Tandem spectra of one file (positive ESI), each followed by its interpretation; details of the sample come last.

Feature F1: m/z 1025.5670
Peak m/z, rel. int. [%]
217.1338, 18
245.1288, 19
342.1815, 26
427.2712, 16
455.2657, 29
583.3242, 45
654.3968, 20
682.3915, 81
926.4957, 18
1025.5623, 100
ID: Ion formula probably C50H77N10O13+. Estimated probability 0.51. Retention 316 s.
Assigned peaks: 1025.5623 = C50H77N10O13+ (precursor); 926.4957 = C45H68N9O12+ (C5H9NO lost); 427.2712 = C24H35N4O3+; 342.1815 = C19H24N3O3+; 245.1288 = C14H17N2O2+; 217.1338 = C13H17N2O+

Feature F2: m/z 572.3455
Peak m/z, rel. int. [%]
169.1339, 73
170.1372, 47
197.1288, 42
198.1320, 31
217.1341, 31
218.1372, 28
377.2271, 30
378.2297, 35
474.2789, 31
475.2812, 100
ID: Ion formula probably C30H46N5O6+. Estimated probability 0.81. Retention 317 s.
Assigned peaks: 475.2812 = C26H39N2O6+ (C4H7N3 lost); 378.2297 = C22H28N5O+; 217.1341 = C13H17N2O+; 197.1288 = C10H17N2O2+; 169.1339 = C9H17N2O+

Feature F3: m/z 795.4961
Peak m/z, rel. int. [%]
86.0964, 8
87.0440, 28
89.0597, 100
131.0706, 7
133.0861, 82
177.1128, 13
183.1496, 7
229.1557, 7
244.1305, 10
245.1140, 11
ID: Ion formula probably C36H75O18+. Estimated probability 0.55. Retention 329 s.
Possible structures for C36H74O18 [M+H]+ (probability): CCC(COCCOCCOCCOCCOCCO)(COCCOCCOCCOCCOCCO)COCCOCCOCCOCCOCCO 0.20; other 0.80
Assigned peaks: 177.1128 = C8H17O4+; 131.0706 = C6H11O3+; 89.0597 = C4H9O2+; 87.0440 = C4H7O2+

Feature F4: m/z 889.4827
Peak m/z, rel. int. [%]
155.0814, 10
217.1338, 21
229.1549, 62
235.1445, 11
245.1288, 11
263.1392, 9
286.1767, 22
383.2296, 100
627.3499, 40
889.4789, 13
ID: [M+H]+ of C46H64N8O10; a weak lead is CCC(C)C(NC(=O)C1CCCN1C(=O)CNC(=O)C1CCCN1C(=O)C(Cc1ccccc1)NC(=O)C1CCCN1C(=O)C(Cc1ccc(O)cc1)NC(=O)C(N)C(C)C)C(=O)O or something close to it. Class: Carboxylic acids and derivatives. Estimated probability 0.51. Retention 333 s.
Possible structures for C46H64N8O10 [M+H]+ (probability): CCC(C)C(NC(=O)C1CCCN1C(=O)CNC(=O)C1CCCN1C(=O)C(Cc1ccccc1)NC(=O)C1CCCN1C(=O)C(Cc1ccc(O)cc1)NC(=O)C(N)C(C)C)C(=O)O 0.37; CCC(C)C(NC(=O)C1CCCN1C(=O)CNC(=O)C1CCCN1C(=O)C(Cc1ccccc1)NC(=O)C1CCCN1C(=O)C(NC(=O)C(N)Cc1ccc(O)cc1)C(C)C)C(=O)O (in silico) 0.03; other 0.60
Assigned peaks: 889.4789 = C46H65N8O10+ (precursor); 627.3499 = C32H47N6O7+; 263.1392 = C14H19N2O3+; 245.1288 = C14H17N2O2+; 235.1445 = C13H19N2O2+; 229.1549 = C11H21N2O3+; 217.1338 = C13H17N2O+; 155.0814 = C7H11N2O2+

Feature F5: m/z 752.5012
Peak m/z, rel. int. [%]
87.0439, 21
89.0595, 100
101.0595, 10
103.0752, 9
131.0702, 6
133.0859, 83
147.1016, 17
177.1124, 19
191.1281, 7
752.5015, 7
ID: Ion C34H74NO16+, likely [M+NH4]+ of C34H70O16; structure open. Class: Organooxygen compounds. Estimated probability 0.82. Retention 355 s.
Assigned peaks: 752.5015 = C34H74NO16+ (precursor); 191.1281 = C9H19O4+; 177.1124 = C8H17O4+; 147.1016 = C7H15O3+; 131.0702 = C6H11O3+; 103.0752 = C5H11O2+; 101.0595 = C5H9O2+; 89.0595 = C4H9O2+; 87.0439 = C4H7O2+

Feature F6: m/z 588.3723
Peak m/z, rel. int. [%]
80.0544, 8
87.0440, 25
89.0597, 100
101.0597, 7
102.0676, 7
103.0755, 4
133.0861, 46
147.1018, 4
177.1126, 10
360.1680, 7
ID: By mass alone: 101.0597 C5H9O2+, 89.0597 C4H9O2+, 87.0440 C4H7O2+. Often a marker: 89.0597 (polyethylene glycol unit); isomers are possible. Retention 398 s.

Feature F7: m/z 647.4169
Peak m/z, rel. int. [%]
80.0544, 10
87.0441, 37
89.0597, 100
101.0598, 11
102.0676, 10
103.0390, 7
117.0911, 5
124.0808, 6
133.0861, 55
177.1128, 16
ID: Tentative formulas, best first: C37H59O9+ (score 0.79, explains 86%). Assuming C37H59O9+: fragment formulas: 117.0911 C6H13O2+, 103.0390 C4H7O3+, 101.0598 C5H9O2+, 87.0441 C4H7O2+. Retention 487 s.

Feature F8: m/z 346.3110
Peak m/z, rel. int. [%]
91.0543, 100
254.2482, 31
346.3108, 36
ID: Ion C23H40NO+, likely [M]+ of C23H40NO; structure open. Class: Benzene and substituted derivatives. Estimated probability 0.89. Retention 503 s.
Possible structures for C23H40NO [M]+ (probability): CC(=O)CCCCCCCCCCCC[N+](C)(C)Cc1ccccc1 0.06; CCCCCCCCCCCC(=O)CC[N+](C)(C)Cc1ccccc1 (in silico) 0.04; CCCCCCCCC(=O)CCCCC[N+](C)(C)Cc1ccccc1 (in silico) 0.03; other 0.87
Assigned peaks: 346.3108 = C23H40NO+ (precursor); 254.2482 = C16H32NO+ (C7H8 lost); 91.0543 = C7H7+

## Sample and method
Organism: Escherichia coli
Instrument: Orbitrap ID-X
Study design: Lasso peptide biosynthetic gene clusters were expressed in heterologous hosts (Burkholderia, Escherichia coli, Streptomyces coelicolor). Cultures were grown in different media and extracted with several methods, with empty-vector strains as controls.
Medium: M20
Extract: XAD resin
Method: Orbitrap ID-X LC-MS/MS
Study: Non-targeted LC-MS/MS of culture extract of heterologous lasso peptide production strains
Keywords: Lasso Peptides, Heterologous Production, Natural Products
